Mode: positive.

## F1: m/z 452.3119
104.1070 (999, C5H14NO+), 140.0682 (489), 184.0732 (151, C5H15NO4P+), 452.3150 (130, precursor), 86.0965 (120, C5H12N+), 124.9997 (62, C2H6O4P+), 60.0813 (46, C3H10N+), 105.1105 (41), 81.0701 (34), 95.0855 (31), 69.0702 (30), 141.0713 (25), 93.0701 (24), 74.0966 (23), 67.0546 (21), 169.0264 (21), 133.1014 (21)
Result: A weak lead: LPC O-14:1, C22H46NO6P, [M+H]+. (p = 0.51). Elutes at 4.8 min.

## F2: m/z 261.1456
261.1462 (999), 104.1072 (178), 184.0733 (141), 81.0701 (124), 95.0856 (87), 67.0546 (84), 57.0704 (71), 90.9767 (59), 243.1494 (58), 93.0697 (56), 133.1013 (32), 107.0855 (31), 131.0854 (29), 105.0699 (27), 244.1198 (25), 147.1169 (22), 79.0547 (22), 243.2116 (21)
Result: Neutral losses: NH3 to 244.1198. Small ions: 147.1169 C11H15+, 133.1013 C10H13+, 107.0855 C8H11+, 105.0699 C8H9+, 104.1072 C5H14NO+, 95.0856 C7H11+, 93.0697 C7H9+, 81.0701 C6H9+, 79.0547 C6H7+, 67.0546 C5H7+, 57.0704 C4H9+. Often a marker: 104.1072 (choline); isomers are possible. Elutes at 4.4 min.

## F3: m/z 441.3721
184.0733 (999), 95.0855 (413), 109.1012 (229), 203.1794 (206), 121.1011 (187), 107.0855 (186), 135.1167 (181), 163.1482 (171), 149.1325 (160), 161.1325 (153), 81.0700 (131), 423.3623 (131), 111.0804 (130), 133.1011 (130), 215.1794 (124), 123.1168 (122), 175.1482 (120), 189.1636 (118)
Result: Neutral losses: H2O to 423.3623. Small ions: 163.1482 C12H19+, 161.1325 C12H17+, 149.1325 C11H17+, 135.1167 C10H15+, 133.1011 C10H13+, 123.1168 C9H15+, 121.1011 C9H13+, 109.1012 C8H13+, 107.0855 C8H11+, 95.0855 C7H11+, 81.0700 C6H9+. Elutes at 4.3 min.

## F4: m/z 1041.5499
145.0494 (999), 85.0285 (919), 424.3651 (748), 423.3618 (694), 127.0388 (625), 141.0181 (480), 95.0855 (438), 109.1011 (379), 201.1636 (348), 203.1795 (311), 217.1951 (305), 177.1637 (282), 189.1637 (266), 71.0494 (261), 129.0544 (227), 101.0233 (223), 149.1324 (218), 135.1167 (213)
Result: Small ions: 149.1324 C11H17+, 135.1167 C10H15+, 109.1011 C8H13+, 101.0233 C4H5O3+, 95.0855 C7H11+, 85.0285 C4H5O2+, 71.0494 C4H7O+. Elutes at 4.7 min.

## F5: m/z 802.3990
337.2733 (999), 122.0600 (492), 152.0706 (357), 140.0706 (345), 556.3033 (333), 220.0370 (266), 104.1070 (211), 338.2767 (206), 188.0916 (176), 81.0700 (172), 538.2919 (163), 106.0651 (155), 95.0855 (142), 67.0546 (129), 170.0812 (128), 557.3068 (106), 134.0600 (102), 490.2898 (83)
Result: Small ions: 106.0651 C7H8N+, 104.1070 C5H14NO+, 95.0855 C7H11+, 81.0700 C6H9+, 67.0546 C5H7+. Often a marker: 104.1070 (choline); isomers are possible. Elutes at 4.9 min.

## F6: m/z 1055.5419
423.3622 (999, C30H47O+), 85.0285 (583, C4H5O2+), 95.0855 (449, C7H11+), 109.1013 (413, C8H13+), 203.1794 (363, C15H23+), 141.0183 (358, C6H5O4+), 217.1956 (326, C16H25+), 405.3520 (300, C30H45+), 424.3658 (280), 189.1639 (250, C14H21+), 149.1327 (230, C11H17+), 71.0495 (224, C4H7O+), 121.1010 (218, C9H13+), 177.0548 (207, C10H9O3+), 107.0856 (199, C8H11+), 133.1011 (199, C10H13+), 177.1636 (198, C13H21+), 129.0545 (194, C6H9O3+)
Result: Tentative composition C53H83O21+. (p = 0.70). Elutes at 4.8 min.

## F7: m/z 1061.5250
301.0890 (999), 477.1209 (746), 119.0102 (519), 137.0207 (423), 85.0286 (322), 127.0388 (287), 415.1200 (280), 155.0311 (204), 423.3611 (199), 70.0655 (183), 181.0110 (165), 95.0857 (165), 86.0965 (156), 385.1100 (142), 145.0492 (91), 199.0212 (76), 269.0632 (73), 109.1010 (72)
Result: Small ions: 109.1010 C8H13+, 95.0857 C7H11+, 86.0965 C5H12N+, 85.0286 C4H5O2+, 70.0655 C4H8N+. Often a marker: 86.0965 (leucine or isoleucine immonium), 70.0655 (proline immonium); isomers are possible. Elutes at 4.7 min.

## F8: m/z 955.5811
104.1070 (999, C5H14NO+), 337.2734 (957, C21H37O3+), 306.2782 (507, C20H36NO+), 184.0733 (372, C5H15NO4P+), 62.0605 (295, C2H8NO+), 478.2936 (264), 460.2819 (149), 483.2481 (148), 338.2772 (125), 307.2809 (120), 86.0965 (101, C5H12N+), 146.9816 (93), 542.3206 (54), 81.0701 (49, C6H9+), 93.0698 (47, C7H9+), 95.0855 (45, C7H11+), 109.1012 (44, C8H13+), 479.2953 (42)
Result: C46H89N2O14P2+; most likely C23H44NO7P as [2M+H]+. No structure assigned. Class: Glycerophospholipids. This ion alone may not settle the call. (p = 0.75). Elutes at 5.1 min.

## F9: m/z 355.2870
103.0753 (999, C5H11O2+), 81.0700 (835, C6H9+), 95.0855 (835, C7H11+), 67.0546 (577, C5H7+), 109.1011 (479, C8H13+), 93.0699 (375, C7H9+), 245.2261 (373, C18H29+), 121.1011 (353, C9H13+), 263.2367 (334, C18H31O+), 107.0855 (285, C8H11+), 123.1166 (279, C9H15+), 83.0856 (274, C6H11+), 69.0702 (266, C5H9+), 133.1012 (260, C10H13+), 135.1167 (243, C10H15+), 149.1325 (203, C11H17+), 161.1325 (196, C12H17+), 337.2729 (193, C21H37O3+)
Result: C21H39O4+; most likely C21H38O4 as [M+H]+. No structure assigned. (p = 0.94). Elutes at 5.0 min.

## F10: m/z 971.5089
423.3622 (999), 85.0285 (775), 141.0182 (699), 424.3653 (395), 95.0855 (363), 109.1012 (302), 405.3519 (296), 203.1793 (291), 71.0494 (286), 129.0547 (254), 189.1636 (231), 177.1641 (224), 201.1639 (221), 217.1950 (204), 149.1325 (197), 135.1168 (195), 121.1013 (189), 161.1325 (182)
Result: Tentative composition C49H77O19+. The selected precursor is its M+2 isotope peak. (p = 0.57). Elutes at 4.9 min.

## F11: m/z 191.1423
191.1429 (999, precursor), 107.0856 (312, C8H11+), 173.1324 (219, C13H17+), 69.0338 (215, C4H5O+), 83.0493 (213, C5H7O+), 135.0804 (187, C9H11O+), 133.0646 (187, C9H9O+), 121.1012 (184, C9H13+), 133.1015 (183, C10H13+), 131.0856 (175, C10H11+), 128.0192 (127), 135.1166 (120, C10H15+), 119.0854 (117, C9H11+), 93.0698 (112, C7H9+), 147.1165 (111, C11H15+), 105.0697 (108, C8H9+), 145.1011 (101, C11H13+), 73.0286 (97)
Result: C13H19O+; most likely C13H18O as [M+H]+. No structure assigned. (p = 0.71). Elutes at 4.8 min.
Chance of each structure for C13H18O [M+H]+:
  4-[(E)-but-2-enylidene]-3,5,5-trimethylcyclohex-2-en-1-one, CC=CC=C1C(C)=CC(=O)CC1(C)C (0.18)
  Damascenone, CC=CC(=O)C1=C(C)C=CCC1(C)C (0.18)
  1,5,9-trimethylbicyclo[4.3.1]deca-4,8-dien-3-one, CC1=CC(=O)CC2(C)CC1CC=C2C (0.04)
  4,8,8a-trimethyl-1,4a,5,6-tetrahydronaphthalen-2-one, CC1=CC(=O)CC2(C)C(C)=CCCC12 (0.04)
  5,5,7-trimethyl-3,4,4a,6-tetrahydronaphthalen-2-one, CC1=CC2=CC(=O)CCC2C(C)(C)C1 (0.03)
  other (0.53)

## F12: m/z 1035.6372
104.1070 (999, C5H14NO+), 184.0733 (941, C5H15NO4P+), 518.3239 (318), 86.0965 (163, C5H12N+), 519.3271 (65), 124.9999 (48, C2H6O4P+), 500.3144 (46), 185.0768 (40), 60.0812 (39), 105.1103 (25)
Result: Probably LPC 18:3, C26H48NO7P, as [2M+H]+. This ion alone may not settle the call. (p = 0.70). Elutes at 4.9 min.

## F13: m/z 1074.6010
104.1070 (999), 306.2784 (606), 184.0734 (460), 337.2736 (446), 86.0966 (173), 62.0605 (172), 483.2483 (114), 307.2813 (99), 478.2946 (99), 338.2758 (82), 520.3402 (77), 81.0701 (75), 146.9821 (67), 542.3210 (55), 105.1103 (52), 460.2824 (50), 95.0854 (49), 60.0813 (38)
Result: Small ions: 104.1070 C5H14NO+, 86.0966 C5H12N+, 81.0701 C6H9+, 62.0605 C2H8NO+. Often a marker: 104.1070 (choline); isomers are possible. Elutes at 5.1 min.

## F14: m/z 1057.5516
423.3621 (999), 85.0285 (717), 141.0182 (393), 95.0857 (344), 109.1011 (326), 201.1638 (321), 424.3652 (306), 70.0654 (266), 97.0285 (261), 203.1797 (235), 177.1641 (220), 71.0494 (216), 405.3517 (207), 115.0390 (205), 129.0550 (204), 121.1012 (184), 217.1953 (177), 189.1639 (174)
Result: Small ions: 129.0550 C6H9O3+, 121.1012 C9H13+, 115.0390 C5H7O3+, 109.1011 C8H13+, 95.0857 C7H11+, 85.0285 C4H5O2+, 71.0494 C4H7O+, 70.0654 C4H8N+. Often a marker: 70.0654 (proline immonium); isomers are possible. Elutes at 4.3 min.

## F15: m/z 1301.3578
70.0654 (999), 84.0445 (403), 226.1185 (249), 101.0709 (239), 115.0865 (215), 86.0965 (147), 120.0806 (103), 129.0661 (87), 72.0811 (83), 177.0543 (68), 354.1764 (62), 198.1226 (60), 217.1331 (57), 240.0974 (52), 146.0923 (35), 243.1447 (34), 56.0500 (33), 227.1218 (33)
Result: Small ions: 120.0806 C8H10N+, 115.0865 C5H11N2O+, 101.0709 C4H9N2O+, 86.0965 C5H12N+, 84.0445 C4H6NO+, 72.0811 C4H10N+, 70.0654 C4H8N+. Often a marker: 84.0445 (glutamate or glutamine fragment), 70.0654 (proline immonium); isomers are possible. Elutes at 4.5 min.

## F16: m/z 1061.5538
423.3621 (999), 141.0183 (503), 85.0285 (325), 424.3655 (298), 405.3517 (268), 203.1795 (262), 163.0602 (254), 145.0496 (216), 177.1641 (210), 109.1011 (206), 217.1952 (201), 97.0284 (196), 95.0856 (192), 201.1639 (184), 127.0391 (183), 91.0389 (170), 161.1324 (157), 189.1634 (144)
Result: Small ions: 161.1324 C12H17+, 109.1011 C8H13+, 95.0856 C7H11+, 91.0389 C3H7O3+, 85.0285 C4H5O2+. Elutes at 4.3 min.

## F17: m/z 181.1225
181.1221 (999, precursor), 125.0597 (363, C7H9O2+), 111.9683 (163), 121.0646 (127, C8H9O+), 135.1167 (118, C10H15+), 116.9721 (115), 93.0700 (115, C7H9+), 163.1114 (106, C11H15O+), 107.0856 (105, C8H11+), 95.0854 (103, C7H11+), 56.9652 (91), 139.1231 (91), 145.1011 (83, C11H13+), 111.0805 (76, C7H11O+), 140.0680 (76), 129.9791 (74), 81.0700 (66, C6H9+), 121.1011 (64, C9H13+)
Result: C11H17O2+; most likely C11H16O2 as [M+H]+. No structure assigned. (p = 0.73). Elutes at 5.0 min.
Chance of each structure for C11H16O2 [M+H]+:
  Dihydroactinidiolide, CC1(C)CCCC2(C)OC(=O)C=C12 (0.22)
  other (0.78)

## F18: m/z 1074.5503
423.3622 (999, C30H47O+), 85.0285 (621, C4H5O2+), 141.0183 (452, C6H5O4+), 424.3649 (418), 95.0854 (317, C7H11+), 203.1795 (305, C15H23+), 109.1012 (291, C8H13+), 201.1637 (257, C15H21+), 71.0494 (253, C4H7O+), 129.0545 (242, C6H9O3+), 405.3501 (223, C30H45+), 217.1949 (220, C16H25+), 177.1635 (187, C13H21+), 189.1636 (181, C14H21+), 149.1325 (176, C11H17+), 70.0654 (171), 135.1167 (162, C10H15+), 121.1010 (152, C9H13+)
Result: C52H84NO22+; most likely C52H80O22 as [M+NH4]+. No structure assigned. (p = 0.76). Elutes at 4.3 min.

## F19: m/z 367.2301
81.0700 (999, C6H9+), 67.0546 (862, C5H7+), 93.0699 (830, C7H9+), 95.0854 (819, C7H11+), 119.0855 (637, C9H11+), 107.0855 (596, C8H11+), 121.1011 (582, C9H13+), 79.0544 (549, C6H7+), 133.1011 (533, C10H13+), 91.0543 (496, C7H7+), 105.0699 (480, C8H9+), 109.1011 (415, C8H13+), 131.0855 (368, C10H11+), 69.0702 (330, C5H9+), 147.1169 (314, C11H15+), 135.1167 (308, C10H15+), 161.1325 (254, C12H17+), 55.0547 (228, C4H7+)
Result: Tentative composition C21H35O3S+. (p = 0.64). Elutes at 5.0 min.
Chance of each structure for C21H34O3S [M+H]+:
  CCCCCC(O)C=CC1CC2CC(S2)C1CC=CCCCC(=O)O (0.40)
  other (0.60)

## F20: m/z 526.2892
354.2793 (999, C24H36NO+), 104.1070 (429, C5H14NO+), 62.0605 (382, C2H8NO+), 385.2736 (365, C25H37O3+), 184.0733 (294, C5H15NO4P+), 355.2824 (275), 93.0700 (209, C7H9+), 91.0543 (205, C7H7+), 67.0546 (202, C5H7+), 81.0700 (187, C6H9+), 79.0544 (165, C6H7+), 95.0855 (156, C7H11+), 105.0698 (142, C8H9+), 98.0600 (130, C5H8NO+), 131.0857 (120, C10H11+), 386.2769 (110), 119.0857 (98, C9H11+), 107.0858 (87, C8H11+)
Result: The ion is C27H45NO7P+. Class: Glycerophospholipids. A better scan would help confirm this. (p = 0.96). Elutes at 5.0 min.

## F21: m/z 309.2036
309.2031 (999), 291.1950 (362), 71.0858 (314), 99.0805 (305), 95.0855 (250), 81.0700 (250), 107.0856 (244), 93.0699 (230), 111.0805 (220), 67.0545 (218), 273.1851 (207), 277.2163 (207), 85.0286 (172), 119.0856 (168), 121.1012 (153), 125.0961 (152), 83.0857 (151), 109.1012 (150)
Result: Small ions: 109.1012 C8H13+, 107.0856 C8H11+, 95.0855 C7H11+, 93.0699 C7H9+, 85.0286 C4H5O2+, 83.0857 C6H11+, 81.0700 C6H9+, 71.0858 C5H11+, 67.0545 C5H7+. Elutes at 4.5 min.

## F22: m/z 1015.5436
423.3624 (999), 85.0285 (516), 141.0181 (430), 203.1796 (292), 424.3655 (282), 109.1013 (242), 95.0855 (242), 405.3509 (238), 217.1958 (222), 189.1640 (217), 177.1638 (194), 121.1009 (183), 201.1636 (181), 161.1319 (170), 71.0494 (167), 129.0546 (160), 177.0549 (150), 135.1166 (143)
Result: Small ions: 161.1319 C12H17+, 135.1166 C10H15+, 121.1009 C9H13+, 109.1013 C8H13+, 95.0855 C7H11+, 85.0285 C4H5O2+, 71.0494 C4H7O+. Elutes at 4.6 min.

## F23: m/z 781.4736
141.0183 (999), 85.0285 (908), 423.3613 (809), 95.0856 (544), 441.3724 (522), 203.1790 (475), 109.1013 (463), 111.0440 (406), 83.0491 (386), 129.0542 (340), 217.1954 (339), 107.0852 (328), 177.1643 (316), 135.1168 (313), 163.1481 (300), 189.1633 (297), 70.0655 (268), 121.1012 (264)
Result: Small ions: 163.1481 C12H19+, 135.1168 C10H15+, 121.1012 C9H13+, 109.1013 C8H13+, 107.0852 C8H11+, 95.0856 C7H11+, 85.0285 C4H5O2+, 70.0655 C4H8N+. Often a marker: 70.0655 (proline immonium); isomers are possible. Elutes at 4.4 min.

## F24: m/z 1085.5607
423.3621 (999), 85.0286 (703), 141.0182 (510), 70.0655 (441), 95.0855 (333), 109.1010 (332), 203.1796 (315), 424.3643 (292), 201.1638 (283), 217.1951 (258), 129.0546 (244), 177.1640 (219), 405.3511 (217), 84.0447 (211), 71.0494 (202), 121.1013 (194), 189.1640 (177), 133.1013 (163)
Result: Small ions: 133.1013 C10H13+, 121.1013 C9H13+, 109.1010 C8H13+, 95.0855 C7H11+, 85.0286 C4H5O2+, 84.0447 C4H6NO+, 71.0494 C4H7O+, 70.0655 C4H8N+. Often a marker: 84.0447 (glutamate or glutamine fragment), 70.0655 (proline immonium); isomers are possible. Elutes at 4.5 min.

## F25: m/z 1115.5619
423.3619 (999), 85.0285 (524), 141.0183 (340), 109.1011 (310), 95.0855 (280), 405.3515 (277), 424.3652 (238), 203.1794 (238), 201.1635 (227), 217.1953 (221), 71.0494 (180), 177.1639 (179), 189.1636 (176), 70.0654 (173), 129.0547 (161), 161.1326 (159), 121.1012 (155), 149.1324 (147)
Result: Small ions: 161.1326 C12H17+, 149.1324 C11H17+, 121.1012 C9H13+, 109.1011 C8H13+, 95.0855 C7H11+, 85.0285 C4H5O2+, 71.0494 C4H7O+, 70.0654 C4H8N+. Often a marker: 70.0654 (proline immonium); isomers are possible. Elutes at 4.6 min.

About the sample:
Organism: Mus musculus
Acquired on: Q Exactive
Study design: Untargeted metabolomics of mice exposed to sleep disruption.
Preparation in this study: C18 reversed-phase UHPLC with Thermo Q Exactive, positive polarity LC-MS/MS.
Run details: treatment: sleep disruption (group not specified); strain: C57BL/6N; method: C18 reversed-phase UHPLC, positive mode, Q Exactive
Project: ONR MouseStudy
Keywords: Sleep disruption
